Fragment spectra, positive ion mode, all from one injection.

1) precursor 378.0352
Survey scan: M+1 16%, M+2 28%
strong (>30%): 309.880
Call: Reads as inorganic or metal-containing ion. This scan alone may not settle the call. RT = 7.0 min Collision energy 35.

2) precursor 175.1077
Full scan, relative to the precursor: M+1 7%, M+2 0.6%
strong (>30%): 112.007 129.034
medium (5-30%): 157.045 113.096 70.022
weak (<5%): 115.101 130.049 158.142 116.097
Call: Tentative composition C7H15N2O3+. This scan alone may not settle the call. Some main peaks are unassigned, so the spectrum may be mixed. RT = 6.9 min Collision energy 35.

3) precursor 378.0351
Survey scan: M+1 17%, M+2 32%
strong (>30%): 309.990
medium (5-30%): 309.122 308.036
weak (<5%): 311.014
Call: Reads as inorganic or metal-containing ion. This scan alone may not settle the call. RT = 7.0 min Collision energy 35.

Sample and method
Listed for the study as a whole: Jatropha curcas, blank sample
Acquired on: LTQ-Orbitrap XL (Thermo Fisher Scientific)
Sample: isolate: KDRI2022_SE15_JC0003; dev stage: stage 3; organism: Jatropha curcas
Title: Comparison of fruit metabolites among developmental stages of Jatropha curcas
